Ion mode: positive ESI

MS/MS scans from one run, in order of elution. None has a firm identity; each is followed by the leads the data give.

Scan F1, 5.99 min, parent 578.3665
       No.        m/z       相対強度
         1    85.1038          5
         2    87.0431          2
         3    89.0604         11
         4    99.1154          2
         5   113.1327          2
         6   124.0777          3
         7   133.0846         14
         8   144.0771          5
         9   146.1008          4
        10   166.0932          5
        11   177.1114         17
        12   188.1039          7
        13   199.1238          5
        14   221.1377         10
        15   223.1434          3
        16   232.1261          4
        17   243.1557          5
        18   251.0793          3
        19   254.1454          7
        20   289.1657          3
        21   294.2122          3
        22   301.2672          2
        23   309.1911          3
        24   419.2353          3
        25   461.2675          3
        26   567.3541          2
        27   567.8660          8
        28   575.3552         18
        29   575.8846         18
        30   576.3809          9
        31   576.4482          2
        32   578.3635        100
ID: Small ions: 113.1327 C8H17+, 89.0604 C4H9O2+, 87.0431 C4H7O2+.

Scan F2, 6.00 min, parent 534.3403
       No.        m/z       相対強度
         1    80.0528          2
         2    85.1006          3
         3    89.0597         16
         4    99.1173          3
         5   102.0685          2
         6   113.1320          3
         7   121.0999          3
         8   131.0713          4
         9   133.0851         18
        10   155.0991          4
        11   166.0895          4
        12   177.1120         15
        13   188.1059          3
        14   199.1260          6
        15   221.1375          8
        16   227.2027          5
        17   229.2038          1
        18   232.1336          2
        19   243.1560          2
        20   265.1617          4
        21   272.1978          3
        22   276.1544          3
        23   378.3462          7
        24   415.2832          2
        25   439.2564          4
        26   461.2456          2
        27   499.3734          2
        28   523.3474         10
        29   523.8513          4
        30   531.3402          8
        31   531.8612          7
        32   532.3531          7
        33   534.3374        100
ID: Small ions: 113.1320 C8H17+, 99.1173 C7H15+, 89.0597 C4H9O2+, 85.1006 C6H13+.

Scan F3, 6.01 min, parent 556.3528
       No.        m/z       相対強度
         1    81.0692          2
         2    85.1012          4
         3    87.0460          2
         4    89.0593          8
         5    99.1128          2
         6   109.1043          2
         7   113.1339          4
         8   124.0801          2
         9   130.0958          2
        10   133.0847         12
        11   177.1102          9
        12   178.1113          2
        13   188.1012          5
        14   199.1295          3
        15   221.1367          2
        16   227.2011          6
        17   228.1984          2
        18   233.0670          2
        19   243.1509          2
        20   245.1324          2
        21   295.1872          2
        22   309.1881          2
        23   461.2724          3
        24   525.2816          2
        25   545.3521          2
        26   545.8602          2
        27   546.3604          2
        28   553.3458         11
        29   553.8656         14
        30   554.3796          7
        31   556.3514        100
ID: Small ions: 89.0593 C4H9O2+, 85.1012 C6H13+, 81.0692 C6H9+.

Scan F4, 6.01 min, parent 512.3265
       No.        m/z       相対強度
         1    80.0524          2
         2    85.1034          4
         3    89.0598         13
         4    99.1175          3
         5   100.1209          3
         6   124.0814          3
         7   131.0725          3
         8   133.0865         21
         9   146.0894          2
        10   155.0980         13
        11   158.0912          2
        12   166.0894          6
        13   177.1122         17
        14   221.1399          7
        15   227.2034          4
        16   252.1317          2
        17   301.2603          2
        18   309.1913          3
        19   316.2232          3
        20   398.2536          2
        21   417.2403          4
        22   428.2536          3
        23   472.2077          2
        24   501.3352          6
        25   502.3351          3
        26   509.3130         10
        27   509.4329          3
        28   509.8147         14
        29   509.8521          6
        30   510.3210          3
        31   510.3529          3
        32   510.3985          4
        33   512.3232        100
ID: Small ions: 99.1175 C7H15+, 89.0598 C4H9O2+.

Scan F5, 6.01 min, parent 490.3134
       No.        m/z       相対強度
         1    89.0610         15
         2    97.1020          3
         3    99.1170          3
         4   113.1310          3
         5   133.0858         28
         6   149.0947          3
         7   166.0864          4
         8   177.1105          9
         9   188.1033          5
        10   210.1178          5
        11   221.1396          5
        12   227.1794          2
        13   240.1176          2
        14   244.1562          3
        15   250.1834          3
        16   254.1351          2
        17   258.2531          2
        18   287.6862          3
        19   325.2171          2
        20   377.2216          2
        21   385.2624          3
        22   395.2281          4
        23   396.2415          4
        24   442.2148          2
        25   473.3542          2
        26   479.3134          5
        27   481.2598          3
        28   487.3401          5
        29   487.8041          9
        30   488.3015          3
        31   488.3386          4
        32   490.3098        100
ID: Small ions: 99.1170 C7H15+, 97.1020 C7H13+.

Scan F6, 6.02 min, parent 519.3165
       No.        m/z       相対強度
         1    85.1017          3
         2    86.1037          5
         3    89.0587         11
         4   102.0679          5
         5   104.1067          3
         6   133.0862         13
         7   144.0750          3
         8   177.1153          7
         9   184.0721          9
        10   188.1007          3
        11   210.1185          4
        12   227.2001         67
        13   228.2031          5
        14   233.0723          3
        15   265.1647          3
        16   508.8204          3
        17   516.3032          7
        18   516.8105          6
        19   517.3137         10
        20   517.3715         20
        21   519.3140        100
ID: Small ions: 89.0587 C4H9O2+.

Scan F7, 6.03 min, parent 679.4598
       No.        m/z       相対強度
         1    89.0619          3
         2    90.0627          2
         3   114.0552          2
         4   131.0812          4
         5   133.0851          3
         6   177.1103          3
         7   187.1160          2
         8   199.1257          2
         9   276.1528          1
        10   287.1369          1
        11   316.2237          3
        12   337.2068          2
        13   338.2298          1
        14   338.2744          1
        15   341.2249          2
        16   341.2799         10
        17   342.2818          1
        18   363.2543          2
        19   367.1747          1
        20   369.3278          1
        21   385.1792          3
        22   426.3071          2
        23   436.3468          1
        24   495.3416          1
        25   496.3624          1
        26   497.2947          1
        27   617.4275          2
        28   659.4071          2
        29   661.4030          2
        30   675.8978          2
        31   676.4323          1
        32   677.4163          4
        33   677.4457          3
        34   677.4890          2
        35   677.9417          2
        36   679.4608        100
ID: Best ion formula, uncertain: C33H68NaO12+. This ion alone may not settle the call.

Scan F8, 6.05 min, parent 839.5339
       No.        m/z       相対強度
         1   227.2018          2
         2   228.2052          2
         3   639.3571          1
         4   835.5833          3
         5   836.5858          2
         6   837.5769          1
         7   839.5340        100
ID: Best ion formula, uncertain: C40H80NaO16+.

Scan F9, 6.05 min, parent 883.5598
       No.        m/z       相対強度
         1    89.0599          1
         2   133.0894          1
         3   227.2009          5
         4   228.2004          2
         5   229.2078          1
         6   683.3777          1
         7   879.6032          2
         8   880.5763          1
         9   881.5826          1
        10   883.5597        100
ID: Best ion formula, uncertain: C42H84NaO17+. This ion alone may not settle the call.

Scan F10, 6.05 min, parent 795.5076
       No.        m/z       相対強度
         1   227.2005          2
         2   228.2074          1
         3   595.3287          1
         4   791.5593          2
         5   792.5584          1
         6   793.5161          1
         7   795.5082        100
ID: Tentatively CCCCCCCCCCCC(=O)OCCOCCOCCOCCOCCOCCOCCOCCOCCOCCOCCOCCOCCO or a related isomer (C38H76O15, [M+Na]+). This ion alone may not settle the call.
Peak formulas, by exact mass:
- 795.5082 C38H76NaO15+ (precursor)
- 595.3287 C26H52NaO13+
- 227.2005 C14H27O2+

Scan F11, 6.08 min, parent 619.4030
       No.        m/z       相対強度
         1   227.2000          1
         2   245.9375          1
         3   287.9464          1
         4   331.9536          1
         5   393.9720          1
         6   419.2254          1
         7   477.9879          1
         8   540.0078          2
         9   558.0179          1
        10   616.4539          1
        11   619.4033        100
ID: Best ion formula, uncertain: C30H60NaO11+.

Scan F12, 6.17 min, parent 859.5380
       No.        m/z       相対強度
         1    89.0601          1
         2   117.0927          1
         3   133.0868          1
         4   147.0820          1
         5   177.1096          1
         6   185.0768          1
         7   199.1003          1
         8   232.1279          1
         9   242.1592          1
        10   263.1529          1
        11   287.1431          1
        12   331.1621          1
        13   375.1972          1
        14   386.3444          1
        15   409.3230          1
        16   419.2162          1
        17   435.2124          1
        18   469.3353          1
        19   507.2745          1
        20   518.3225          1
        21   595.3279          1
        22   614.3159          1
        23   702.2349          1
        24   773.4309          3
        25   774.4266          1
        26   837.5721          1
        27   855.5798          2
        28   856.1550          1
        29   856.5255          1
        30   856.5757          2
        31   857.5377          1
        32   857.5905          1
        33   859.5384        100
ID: Best ion formula, uncertain: C43H80NaO15+. A better scan would help confirm this.

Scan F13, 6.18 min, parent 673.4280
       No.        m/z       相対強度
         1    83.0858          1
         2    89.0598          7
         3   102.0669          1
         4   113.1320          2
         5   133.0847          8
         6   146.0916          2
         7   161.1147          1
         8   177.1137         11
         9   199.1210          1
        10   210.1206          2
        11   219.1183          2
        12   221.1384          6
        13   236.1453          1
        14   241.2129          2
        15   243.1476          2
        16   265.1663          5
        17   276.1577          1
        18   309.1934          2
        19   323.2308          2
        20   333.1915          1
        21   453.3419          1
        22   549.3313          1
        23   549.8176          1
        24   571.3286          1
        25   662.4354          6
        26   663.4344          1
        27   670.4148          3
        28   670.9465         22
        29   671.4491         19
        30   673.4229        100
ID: Small ions: 146.0916 C5H12N3O2+, 113.1320 C8H17+, 89.0598 C4H9O2+, 83.0858 C6H11+.

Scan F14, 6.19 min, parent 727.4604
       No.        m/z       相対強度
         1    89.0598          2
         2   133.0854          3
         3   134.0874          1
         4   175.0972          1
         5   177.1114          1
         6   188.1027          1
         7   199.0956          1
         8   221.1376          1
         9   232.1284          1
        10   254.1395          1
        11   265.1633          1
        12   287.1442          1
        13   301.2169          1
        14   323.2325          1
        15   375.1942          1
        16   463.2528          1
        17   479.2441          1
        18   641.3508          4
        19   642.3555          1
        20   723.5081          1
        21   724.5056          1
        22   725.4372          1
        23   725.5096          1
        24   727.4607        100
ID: Best ion formula, uncertain: C39H67O12+. A better scan would help confirm this.
Peak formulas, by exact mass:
- 727.4607 C39H67O12+ (precursor)
- 641.3508 C33H53O12+
- 463.2528 C22H39O10+
- 375.1942 C25H27O3+
- 301.2169 C20H29O2+
- 287.1442 C21H19O+
- 265.1633 C12H25O6+
- 221.1376 C10H21O5+
- 199.0956 C10H15O4+
- 175.0972 C8H15O4+
- 89.0598 C4H9O2+

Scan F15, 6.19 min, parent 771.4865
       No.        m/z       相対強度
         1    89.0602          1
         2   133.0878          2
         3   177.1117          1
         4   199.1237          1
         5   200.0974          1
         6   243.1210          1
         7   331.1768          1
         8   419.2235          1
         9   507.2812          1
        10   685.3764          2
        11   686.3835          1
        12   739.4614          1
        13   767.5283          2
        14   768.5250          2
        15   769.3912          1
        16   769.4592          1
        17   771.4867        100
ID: Best ion formula, uncertain: C41H71O13+. A better scan would help confirm this.
Peak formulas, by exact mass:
- 771.4867 C41H71O13+ (precursor)
- 739.4614 C40H67O12+
- 686.3835 C35H58O13+•
- 685.3764 C35H57O13+
- 507.2812 C24H43O11+
- 419.2235 C27H31O4+
- 331.1768 C16H27O7+
- 243.1210 C12H19O5+
- 89.0602 C4H9O2+

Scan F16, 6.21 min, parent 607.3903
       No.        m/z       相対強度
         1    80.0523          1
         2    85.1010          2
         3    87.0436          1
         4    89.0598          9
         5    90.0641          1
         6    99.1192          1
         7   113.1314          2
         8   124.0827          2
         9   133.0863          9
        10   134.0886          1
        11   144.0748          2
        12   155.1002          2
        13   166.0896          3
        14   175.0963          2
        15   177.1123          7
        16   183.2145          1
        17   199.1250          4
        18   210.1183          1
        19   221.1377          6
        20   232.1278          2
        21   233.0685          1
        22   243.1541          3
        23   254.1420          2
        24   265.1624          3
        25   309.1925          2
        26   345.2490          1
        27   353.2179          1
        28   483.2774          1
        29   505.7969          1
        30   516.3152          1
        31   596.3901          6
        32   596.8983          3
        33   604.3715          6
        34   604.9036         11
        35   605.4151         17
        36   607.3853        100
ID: Small ions: 113.1314 C8H17+, 89.0598 C4H9O2+, 87.0436 C4H7O2+, 85.1010 C6H13+.
